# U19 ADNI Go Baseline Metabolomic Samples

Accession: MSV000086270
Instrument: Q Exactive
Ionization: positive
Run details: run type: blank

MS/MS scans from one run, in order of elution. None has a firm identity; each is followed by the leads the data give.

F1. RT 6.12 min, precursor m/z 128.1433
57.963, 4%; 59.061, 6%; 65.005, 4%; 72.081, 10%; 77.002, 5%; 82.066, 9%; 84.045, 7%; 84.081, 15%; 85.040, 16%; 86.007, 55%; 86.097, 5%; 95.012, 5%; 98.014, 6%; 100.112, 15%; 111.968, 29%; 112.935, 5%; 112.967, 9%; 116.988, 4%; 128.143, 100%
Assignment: Best ion formula, uncertain: C8H18N+. This spectrum alone may not be enough to confirm it.

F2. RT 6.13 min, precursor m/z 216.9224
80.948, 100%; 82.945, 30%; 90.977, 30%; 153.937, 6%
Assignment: Probably not a sample metabolite as such: salt cluster ion, C2O2ClF3Na3+. (p = 0.97)

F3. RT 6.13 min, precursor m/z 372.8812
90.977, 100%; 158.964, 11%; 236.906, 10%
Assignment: Reads as inorganic or metal-containing ion. (p = 0.80)

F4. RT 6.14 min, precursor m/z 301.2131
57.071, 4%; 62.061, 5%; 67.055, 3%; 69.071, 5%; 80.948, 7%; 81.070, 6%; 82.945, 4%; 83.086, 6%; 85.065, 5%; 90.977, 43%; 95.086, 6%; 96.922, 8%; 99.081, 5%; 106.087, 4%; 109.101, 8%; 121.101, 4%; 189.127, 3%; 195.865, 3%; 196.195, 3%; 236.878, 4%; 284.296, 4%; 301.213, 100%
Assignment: Ion formula C18H30NaO2+; adduct and structure open. Another ion of the same compound would help confirm this.

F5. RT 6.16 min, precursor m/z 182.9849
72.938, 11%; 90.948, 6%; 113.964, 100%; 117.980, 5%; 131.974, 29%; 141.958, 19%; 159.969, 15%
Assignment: Reads as inorganic or metal-containing ion. (p = 0.80)

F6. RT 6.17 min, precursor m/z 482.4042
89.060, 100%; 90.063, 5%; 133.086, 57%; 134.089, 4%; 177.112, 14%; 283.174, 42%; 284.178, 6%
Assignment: Likely formula C25H52O7 ([M+NH4]+, ion C25H56NO7+). Likely class: Organooxygen compounds. (p = 0.88).
Chance of each structure for C25H52O7 [M+NH4]+: 0.27 CCCCCCCCCCCCCOCCOCCOCCOCCOCCOCCO; 0.08 CCCCCCCCCCCC(C)OCCOCCOCCOCCOCCOCCO (in silico); 0.65 not listed

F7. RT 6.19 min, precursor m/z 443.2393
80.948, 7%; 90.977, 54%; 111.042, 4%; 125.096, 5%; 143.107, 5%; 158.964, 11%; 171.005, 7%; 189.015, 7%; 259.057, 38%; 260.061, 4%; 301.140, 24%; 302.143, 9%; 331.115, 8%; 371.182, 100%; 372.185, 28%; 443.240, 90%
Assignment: Likely formula C24H36O6 ([M+Na]+, ion C24H36NaO6+).

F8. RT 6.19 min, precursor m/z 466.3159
57.070, 7% C4H9+; 71.086, 8% C5H11+; 85.065, 4% C5H9O+; 87.045, 8% C4H7O2+; 89.060, 100%; 90.064, 5%; 90.977, 4%; 125.096, 18% C8H13O+; 133.086, 58%; 134.089, 5%; 143.107, 10% C8H15O2+; 149.023, 16% C8H5O3+; 171.964, 4%; 177.112, 11%; 195.123, 4% C8H19O5+; 224.913, 4%; 239.148, 11%; 283.174, 17%; 356.239, 4%; 426.517, 4%
Assignment: Likely formula C26H40O6 ([M+NH4]+, ion C26H44NO6+). (p = 0.78)

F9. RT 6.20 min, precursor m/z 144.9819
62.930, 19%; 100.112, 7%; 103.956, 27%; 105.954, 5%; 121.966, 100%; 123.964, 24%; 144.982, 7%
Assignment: Reads as inorganic or metal-containing ion. (p = 0.80)

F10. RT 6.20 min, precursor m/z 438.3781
89.060, 100%; 90.063, 5%; 133.086, 64%; 134.089, 4%; 151.096, 5% C6H15O4+; 177.112, 8%; 195.122, 4% C8H19O5+; 239.148, 60%; 240.152, 7%
Assignment: Likely formula C23H48O6 ([M+NH4]+, ion C23H52NO6+). Likely class: Organooxygen compounds. (p = 0.89).
Chance of each structure for C23H48O6 [M+NH4]+: 0.20 2-[2-[2-[2-(2-tridecoxyethoxy)ethoxy]ethoxy]ethoxy]ethanol, CCCCCCCCCCCCCOCCOCCOCCOCCOCCO; 0.11 CCCCCCCCCCCC(C)OCCOCCOCCOCCOCCO (in silico); 0.69 not listed

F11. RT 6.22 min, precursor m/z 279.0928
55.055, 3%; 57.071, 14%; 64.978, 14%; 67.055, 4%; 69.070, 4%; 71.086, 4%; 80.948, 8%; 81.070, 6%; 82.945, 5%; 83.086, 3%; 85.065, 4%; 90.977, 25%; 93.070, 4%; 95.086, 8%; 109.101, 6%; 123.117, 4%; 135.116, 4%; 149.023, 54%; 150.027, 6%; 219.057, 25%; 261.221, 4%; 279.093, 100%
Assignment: Ion formula C18H16OP+; adduct and structure open. Much of the strong signal is not assigned to this ion.

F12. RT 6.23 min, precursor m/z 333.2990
57.071, 4% C4H9+; 89.060, 100%; 90.063, 5%; 107.070, 6% C4H11O3+; 133.086, 12%; 151.096, 64% C6H15O4+; 152.100, 5%
Assignment: Tentatively 2-[2-(2-tridecoxyethoxy)ethoxy]ethanol, CCCCCCCCCCCCCOCCOCCOCCO or a related isomer (C19H40O4, [M+H]+). Likely class: Organooxygen compounds. (p = 0.61).
Chance of each structure for C19H40O4 [M+H]+: 0.61 2-[2-(2-tridecoxyethoxy)ethoxy]ethanol, CCCCCCCCCCCCCOCCOCCOCCO; 0.04 2-[2-[2-(11-methyldodecoxy)ethoxy]ethoxy]ethanol, CC(C)CCCCCCCCCCOCCOCCOCCO; 0.35 not listed

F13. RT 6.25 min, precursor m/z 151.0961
87.004, 5%; 88.005, 10%; 89.060, 100% C4H9O2+; 90.064, 7%; 97.010, 12%; 100.014, 4%; 100.025, 9%; 105.004, 4%; 115.964, 5%; 124.087, 5%; 128.019, 17%
Assignment: Tentatively Triethylene glycol, OCCOCCOCCO (C6H14O4, [M+H]+). Likely class: Organooxygen compounds. (p = 0.69).
Chance of each structure for C6H14O4 [M+H]+: 0.69 Triethylene glycol, OCCOCCOCCO; 0.31 not listed

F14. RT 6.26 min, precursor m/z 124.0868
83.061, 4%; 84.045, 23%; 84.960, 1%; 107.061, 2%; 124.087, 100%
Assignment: Likely formula C6H9N3 ([M+H]+, ion C6H10N3+).

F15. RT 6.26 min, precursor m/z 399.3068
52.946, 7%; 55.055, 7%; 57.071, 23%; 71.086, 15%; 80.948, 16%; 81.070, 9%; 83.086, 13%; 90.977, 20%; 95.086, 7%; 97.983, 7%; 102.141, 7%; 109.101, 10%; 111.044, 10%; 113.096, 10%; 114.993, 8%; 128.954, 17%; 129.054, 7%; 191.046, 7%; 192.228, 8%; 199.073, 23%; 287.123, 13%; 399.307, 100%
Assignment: Ion formula C21H44NaO5+; adduct and structure open. Another ion of the same compound would help confirm this.

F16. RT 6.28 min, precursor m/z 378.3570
57.071, 36% C4H9+; 59.050, 8% C3H7O+; 69.070, 10% C5H9+; 71.086, 26% C5H11+; 80.948, 13%; 85.102, 11% C6H13+; 87.044, 9% C4H7O2+; 89.060, 100%; 90.977, 35%; 96.922, 7%; 97.065, 7% C6H9O+; 106.951, 17%; 107.967, 12%; 121.101, 7% C9H13+; 133.086, 28%; 149.023, 30%; 151.096, 49% C6H15O4+; 152.100, 6%; 158.964, 7%; 195.122, 33%; 205.936, 7%; 251.046, 31%
Assignment: Likely formula C21H44O4 ([M+NH4]+, ion C21H48NO4+). Likely class: Organooxygen compounds. (p = 0.75).
Chance of each structure for C21H44O4 [M+NH4]+: 0.44 2-[2-(2-pentadecoxyethoxy)ethoxy]ethanol, CCCCCCCCCCCCCCCOCCOCCOCCO; 0.04 1-[2-[2-(2-butoxyethoxy)ethoxy]ethoxy]undecane, CCCCCCCCCCCOCCOCCOCCOCCCC; 0.03 1-[2-[2-(2-pentoxyethoxy)ethoxy]ethoxy]decane, CCCCCCCCCCOCCOCCOCCOCCCCC; 0.49 not listed

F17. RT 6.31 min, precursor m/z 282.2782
55.055, 15% C4H7+; 57.071, 24% C4H9+; 60.045, 9% C2H6NO+; 69.070, 31% C5H9+; 71.086, 15% C5H11+; 80.948, 100%; 81.070, 32% C6H9+; 83.086, 39% C6H11+; 85.065, 9% C5H9O+; 90.977, 28%; 93.070, 11% C7H9+; 95.086, 39% C7H11+; 97.101, 23% C7H13+; 107.086, 11% C8H11+; 109.101, 24% C8H13+; 113.096, 8% C7H13O+; 123.117, 12% C9H15+; 127.112, 10% C8H15O+; 149.132, 10% C11H17+; 151.148, 8% C11H19+; 240.268, 11%; 282.278, 31% precursor
Assignment: Best ion formula, uncertain: C18H36NO+. (p = 0.62)

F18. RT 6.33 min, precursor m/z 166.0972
59.061, 5% C2H7N2+; 83.061, 15% C4H7N2+; 84.960, 86%; 102.970, 21%; 107.061, 6% C6H7N2+; 120.981, 10%; 124.087, 100% C6H10N3+; 125.071, 21% C6H9N2O+; 125.090, 9%; 125.107, 5%; 125.986, 5%; 143.997, 6%; 148.087, 10% C8H10N3+; 149.071, 5% C8H9N2O+; 166.097, 48% precursor
Assignment: Best ion formula, uncertain: C8H12N3O+. (p = 0.68).
Chance of each structure for C8H11N3O [M+H]+: 0.04 N-(4,6-dimethylpyrimidin-2-yl)acetamide, CC(=O)Nc1nc(C)cc(C)n1; 0.03 1-(4,6-dimethyl-1,3,5-triazin-2-yl)propan-2-one, CC(=O)Cc1nc(C)nc(C)n1; 0.03 N-(2,6-dimethylpyrimidin-4-yl)acetamide, CC(=O)Nc1cc(C)nc(C)n1 (in silico); 0.90 not listed

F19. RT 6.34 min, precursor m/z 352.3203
57.071, 22% C4H9+; 67.055, 48% C5H7+; 69.070, 33% C5H9+; 71.086, 16% C5H11+; 80.948, 15%; 81.070, 83% C6H9+; 83.086, 33% C6H11+; 89.060, 14%; 90.977, 12%; 93.070, 10% C7H9+; 95.086, 100% C7H11+; 97.101, 21% C7H13+; 107.086, 12% C8H11+; 109.101, 52% C8H13+; 121.101, 17% C9H13+; 123.117, 32% C9H15+; 135.117, 14% C10H15+; 137.132, 15% C10H17+; 317.283, 15%; 335.294, 96%; 336.297, 29%; 352.320, 18% precursor
Assignment: A weak lead: FA 22:3, C22H38O2, [M+NH4]+. (p = 0.52)

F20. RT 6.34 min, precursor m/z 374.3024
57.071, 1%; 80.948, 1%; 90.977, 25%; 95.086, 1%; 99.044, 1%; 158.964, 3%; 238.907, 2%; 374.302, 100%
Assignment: Ion formula C22H41NNaO2+; adduct and structure open. Another ion of the same compound would help confirm this.

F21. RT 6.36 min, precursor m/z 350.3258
57.071, 74% C4H9+; 59.050, 63% C3H7O+; 67.055, 6% C5H7+; 69.070, 10% C5H9+; 71.086, 77% C5H11+; 81.070, 10% C6H9+; 83.086, 11% C6H11+; 85.102, 75% C6H13+; 89.060, 100%; 90.063, 5%; 90.977, 5%; 95.086, 9% C7H11+; 97.102, 7% C7H13+; 99.117, 7% C7H15+; 109.101, 6% C8H13+; 117.091, 17% C6H13O2+; 133.086, 22%; 151.096, 77% C6H15O4+; 152.099, 5%; 193.143, 6% C9H21O4+; 333.299, 15%; 335.294, 13%
Assignment: Tentatively 2-[2-(2-tridecoxyethoxy)ethoxy]ethanol, CCCCCCCCCCCCCOCCOCCOCCO or a related isomer (C19H40O4, [M+NH4]+). Likely class: Organooxygen compounds. (p = 0.56).
Chance of each structure for C19H40O4 [M+NH4]+: 0.56 2-[2-(2-tridecoxyethoxy)ethoxy]ethanol, CCCCCCCCCCCCCOCCOCCOCCO; 0.07 2-[2-[2-(11-methyldodecoxy)ethoxy]ethoxy]ethanol, CC(C)CCCCCCCCCCOCCOCCOCCO; 0.37 not listed

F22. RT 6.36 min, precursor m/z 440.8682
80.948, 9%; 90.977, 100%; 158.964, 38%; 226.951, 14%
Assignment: Reads as inorganic or metal-containing ion. (p = 0.80)
